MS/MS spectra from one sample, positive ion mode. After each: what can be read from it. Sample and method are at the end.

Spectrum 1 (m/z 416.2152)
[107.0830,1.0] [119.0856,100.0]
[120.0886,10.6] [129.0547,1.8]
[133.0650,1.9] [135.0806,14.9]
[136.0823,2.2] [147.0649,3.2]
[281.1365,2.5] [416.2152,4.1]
Low-mass fragments fit 135.0806 C9H11O+, 119.0856 C9H11+. tR 5.3 min.

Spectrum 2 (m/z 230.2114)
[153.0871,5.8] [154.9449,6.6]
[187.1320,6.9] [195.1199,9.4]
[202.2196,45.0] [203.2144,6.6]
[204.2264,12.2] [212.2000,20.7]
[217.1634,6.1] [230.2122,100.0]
Precursor loses H2O to 212.2000. Composition C13H28NO2+; not identified further. This scan alone may not settle the call. tR 5.3 min.

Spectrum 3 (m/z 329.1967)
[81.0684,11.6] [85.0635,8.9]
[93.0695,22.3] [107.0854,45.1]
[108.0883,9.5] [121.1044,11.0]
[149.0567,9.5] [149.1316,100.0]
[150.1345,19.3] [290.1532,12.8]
Composition C17H29O6+; not identified further. This scan alone may not settle the call. (p = 0.91). tR 5.3 min.

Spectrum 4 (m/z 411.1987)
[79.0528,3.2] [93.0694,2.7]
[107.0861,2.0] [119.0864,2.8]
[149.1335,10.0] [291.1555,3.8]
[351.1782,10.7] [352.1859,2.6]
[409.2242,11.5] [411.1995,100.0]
Precursor loses C2H4O2 to 351.1782. Best ion formula, uncertain: C19H32NaO8+. This scan alone may not settle the call. tR 5.3 min.

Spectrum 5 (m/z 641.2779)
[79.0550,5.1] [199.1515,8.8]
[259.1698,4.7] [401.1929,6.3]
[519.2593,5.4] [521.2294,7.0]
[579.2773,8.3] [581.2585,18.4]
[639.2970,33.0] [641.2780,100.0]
Precursor loses C2H4O2 to 581.2585. Best ion formula, uncertain: C29H46NaO14+. This scan alone may not settle the call. tR 5.3 min.

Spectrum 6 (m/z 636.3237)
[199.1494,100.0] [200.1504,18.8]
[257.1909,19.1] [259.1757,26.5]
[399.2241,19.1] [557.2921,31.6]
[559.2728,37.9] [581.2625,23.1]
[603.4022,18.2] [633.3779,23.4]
Best ion formula, uncertain: C29H50NO14+. Another ion of the same compound would help confirm this. tR 5.3 min.

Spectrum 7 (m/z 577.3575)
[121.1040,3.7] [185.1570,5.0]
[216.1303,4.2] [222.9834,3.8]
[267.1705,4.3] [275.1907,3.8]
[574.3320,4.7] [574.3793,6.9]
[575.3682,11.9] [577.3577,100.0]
Unassigned. tR 5.4 min.

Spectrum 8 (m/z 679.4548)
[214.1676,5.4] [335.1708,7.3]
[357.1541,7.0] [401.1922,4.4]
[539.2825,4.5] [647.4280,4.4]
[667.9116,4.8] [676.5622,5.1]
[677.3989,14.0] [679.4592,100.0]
Precursor loses CH4O to 647.4280. tR 5.4 min.

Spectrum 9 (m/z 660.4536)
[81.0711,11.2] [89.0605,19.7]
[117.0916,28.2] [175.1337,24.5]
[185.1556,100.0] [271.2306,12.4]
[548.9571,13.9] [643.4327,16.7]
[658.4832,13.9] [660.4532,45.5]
Best ion formula, uncertain: C31H66NO13+. tR 5.4 min.

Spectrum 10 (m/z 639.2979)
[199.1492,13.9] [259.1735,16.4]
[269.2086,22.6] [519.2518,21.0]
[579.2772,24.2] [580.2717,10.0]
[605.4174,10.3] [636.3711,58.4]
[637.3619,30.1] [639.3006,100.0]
Precursor loses C2H4O2 to 579.2772. Best ion formula, uncertain: C30H48NaO13+. This scan alone may not settle the call. tR 5.4 min.

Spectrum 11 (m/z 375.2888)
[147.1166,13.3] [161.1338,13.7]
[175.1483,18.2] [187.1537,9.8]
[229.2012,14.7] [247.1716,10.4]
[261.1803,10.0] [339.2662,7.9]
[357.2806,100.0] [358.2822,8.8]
Composition C24H39O3+; not identified further. tR 5.4 min.

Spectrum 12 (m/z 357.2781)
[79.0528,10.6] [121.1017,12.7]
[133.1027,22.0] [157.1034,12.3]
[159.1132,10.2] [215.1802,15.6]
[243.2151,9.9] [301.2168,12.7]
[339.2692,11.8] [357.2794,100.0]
Best ion formula, uncertain: C24H37O2+. tR 5.5 min.

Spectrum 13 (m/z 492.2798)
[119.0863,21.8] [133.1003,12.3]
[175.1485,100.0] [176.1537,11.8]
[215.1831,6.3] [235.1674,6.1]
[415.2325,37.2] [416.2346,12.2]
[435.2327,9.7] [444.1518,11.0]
C23H42NO10+; most likely C23H38O10 as [M+NH4]+. No structure assigned. (p = 0.83). tR 5.5 min.
Chance of each structure for C23H38O10 [M+NH4]+: (4,6,7,9-tetraacetyloxy-5-propyldecan-2-yl) acetate, CCCC(C(CC(C)OC(C)=O)OC(C)=O)C(OC(C)=O)C(CC(C)OC(C)=O)OC(C)=O: 0.09; CCCC(CC(CC(CC(CC(C)OC(C)=O)OC(C)=O)OC(C)=O)OC(C)=O)OC(C)=O (in silico): 0.05; not listed: 0.86

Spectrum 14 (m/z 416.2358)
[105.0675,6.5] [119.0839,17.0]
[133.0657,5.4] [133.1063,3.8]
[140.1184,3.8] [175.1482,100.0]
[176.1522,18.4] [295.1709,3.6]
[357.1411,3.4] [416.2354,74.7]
C23H34N3O2S+; most likely C23H33N3O2S as [M+H]+. No structure assigned. (p = 0.73). tR 5.5 min.
Chance of each structure for C23H33N3O2S [M+H]+: Cc1cc(C(C)(C)C)cc(C)c1CN1CCN(c2ccc(S(N)(=O)=O)cc2)CC1: 0.53; not listed: 0.47

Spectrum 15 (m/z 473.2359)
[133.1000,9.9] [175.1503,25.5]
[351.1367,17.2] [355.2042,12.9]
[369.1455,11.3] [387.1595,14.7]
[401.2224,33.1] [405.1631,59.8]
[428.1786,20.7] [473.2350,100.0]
Precursor loses C2H7N to 428.1786. tR 5.5 min.

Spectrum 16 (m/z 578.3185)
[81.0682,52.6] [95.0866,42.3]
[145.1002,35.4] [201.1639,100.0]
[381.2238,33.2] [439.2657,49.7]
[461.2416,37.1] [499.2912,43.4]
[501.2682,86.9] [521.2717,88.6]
Best ion formula, uncertain: C27H48NO12+. This scan alone may not settle the call. (p = 0.81). tR 5.5 min.

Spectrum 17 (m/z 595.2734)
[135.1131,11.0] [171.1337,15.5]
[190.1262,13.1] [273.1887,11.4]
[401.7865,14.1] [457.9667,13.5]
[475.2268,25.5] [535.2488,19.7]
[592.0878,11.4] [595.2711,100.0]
Precursor loses C2H4O2 to 535.2488. Best ion formula, uncertain: C28H44NaO12+. This scan alone may not settle the call. tR 5.6 min.

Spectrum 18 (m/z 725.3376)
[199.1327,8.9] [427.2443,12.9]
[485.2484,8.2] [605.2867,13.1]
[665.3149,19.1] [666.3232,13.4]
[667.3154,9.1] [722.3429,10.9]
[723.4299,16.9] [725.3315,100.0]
Precursor loses C2H4O2 to 665.3149. Best ion formula, uncertain: C34H54NaO15+. This scan alone may not settle the call. tR 5.6 min.

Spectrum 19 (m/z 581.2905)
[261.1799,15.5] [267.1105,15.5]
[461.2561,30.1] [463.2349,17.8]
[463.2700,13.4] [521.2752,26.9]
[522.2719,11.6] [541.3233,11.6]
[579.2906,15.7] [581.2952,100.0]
Best ion formula, uncertain: C28H46NaO11+. This scan alone may not settle the call. tR 5.6 min.

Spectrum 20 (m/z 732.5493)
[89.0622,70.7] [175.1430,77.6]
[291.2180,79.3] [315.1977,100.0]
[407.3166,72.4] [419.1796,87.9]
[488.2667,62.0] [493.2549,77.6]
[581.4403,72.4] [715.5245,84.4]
Precursor loses NH3 to 715.5245. Best ion formula, uncertain: C36H78NO13+. This scan alone may not settle the call. Much of the strong signal is not assigned to this ion. tR 5.6 min.

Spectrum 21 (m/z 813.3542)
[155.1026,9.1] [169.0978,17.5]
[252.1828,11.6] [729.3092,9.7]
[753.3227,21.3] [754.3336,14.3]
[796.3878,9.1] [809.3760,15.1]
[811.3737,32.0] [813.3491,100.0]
Not annotated. tR 5.6 min.

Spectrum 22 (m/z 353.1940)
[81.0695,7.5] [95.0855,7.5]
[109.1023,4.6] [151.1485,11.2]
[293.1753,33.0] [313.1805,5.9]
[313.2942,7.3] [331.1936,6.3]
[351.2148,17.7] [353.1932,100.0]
Best ion formula, uncertain: C17H30NaO6+. This scan alone may not settle the call. (p = 0.88). tR 5.6 min.

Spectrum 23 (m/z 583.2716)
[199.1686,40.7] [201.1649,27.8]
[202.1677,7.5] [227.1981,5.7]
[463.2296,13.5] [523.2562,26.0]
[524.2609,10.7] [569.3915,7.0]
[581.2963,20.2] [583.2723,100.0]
Best ion formula, uncertain: C27H44NaO12+. This scan alone may not settle the call. tR 5.6 min.

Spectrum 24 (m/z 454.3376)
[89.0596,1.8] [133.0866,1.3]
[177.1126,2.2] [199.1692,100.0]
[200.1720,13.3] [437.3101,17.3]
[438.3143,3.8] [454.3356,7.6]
Precursor loses NH3 to 437.3101. [M+NH4]+ of C22H44O8, probably CCCCCCCCCC(=O)OCCOCCOCCOCCOCCOCCO. (p = 0.77). tR 5.7 min.
Chance of each structure for C22H44O8 [M+NH4]+: CCCCCCCCCC(=O)OCCOCCOCCOCCOCCOCCO: 0.77; not listed: 0.23

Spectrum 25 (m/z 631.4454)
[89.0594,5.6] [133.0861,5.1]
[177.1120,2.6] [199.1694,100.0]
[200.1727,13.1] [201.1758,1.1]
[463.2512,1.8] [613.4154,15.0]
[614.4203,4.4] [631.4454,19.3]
Low-mass fragments fit 89.0594 C4H9O2+. tR 5.7 min.

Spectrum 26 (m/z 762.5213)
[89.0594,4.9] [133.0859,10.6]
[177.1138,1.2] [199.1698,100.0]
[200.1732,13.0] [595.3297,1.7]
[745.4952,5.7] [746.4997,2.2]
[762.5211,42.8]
Peaks explained: 745.4952 C36H73O15+, 199.1698 C12H23O2+, 89.0594 C4H9O2+. [M+NH4]+ of C36H72O15, probably CCCCCCCCCC(=O)OCCOCCOCCOCCOCCOCCOCCOCCOCCOCCOCCOCCOCCO. (p = 0.73). tR 5.7 min.
Chance of each structure for C36H72O15 [M+NH4]+: CCCCCCCCCC(=O)OCCOCCOCCOCCOCCOCCOCCOCCOCCOCCOCCOCCOCCO: 0.73; not listed: 0.27

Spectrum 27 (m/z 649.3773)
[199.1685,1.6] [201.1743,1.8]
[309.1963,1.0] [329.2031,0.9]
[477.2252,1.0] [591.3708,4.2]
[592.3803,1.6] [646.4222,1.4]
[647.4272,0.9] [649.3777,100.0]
Best ion formula, uncertain: C30H58NaO13+. This scan alone may not settle the call. tR 5.7 min.

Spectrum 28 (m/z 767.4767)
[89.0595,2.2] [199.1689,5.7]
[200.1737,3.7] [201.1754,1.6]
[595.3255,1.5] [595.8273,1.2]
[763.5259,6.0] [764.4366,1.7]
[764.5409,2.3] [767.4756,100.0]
Best ion formula, uncertain: C36H72NaO15+. This scan alone may not settle the call. tR 5.7 min.

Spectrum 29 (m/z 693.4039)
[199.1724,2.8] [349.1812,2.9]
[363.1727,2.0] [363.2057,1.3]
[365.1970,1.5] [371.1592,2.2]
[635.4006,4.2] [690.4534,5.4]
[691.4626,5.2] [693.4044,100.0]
Best ion formula, uncertain: C32H62NaO14+. Another ion of the same compound would help confirm this. tR 5.7 min.

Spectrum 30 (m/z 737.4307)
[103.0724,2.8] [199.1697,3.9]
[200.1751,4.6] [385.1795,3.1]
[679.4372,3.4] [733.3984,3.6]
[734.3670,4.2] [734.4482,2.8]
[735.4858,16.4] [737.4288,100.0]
Best ion formula, uncertain: C34H66NaO15+. Another ion of the same compound would help confirm this. tR 5.7 min.

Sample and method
Source: Homo sapiens
Acquired on: maXis impact HD
Study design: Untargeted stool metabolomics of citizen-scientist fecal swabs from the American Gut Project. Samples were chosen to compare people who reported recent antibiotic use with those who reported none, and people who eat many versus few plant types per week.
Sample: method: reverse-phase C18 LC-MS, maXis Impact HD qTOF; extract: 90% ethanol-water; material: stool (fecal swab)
Dataset: American Gut Phase 1 - Metabolomics
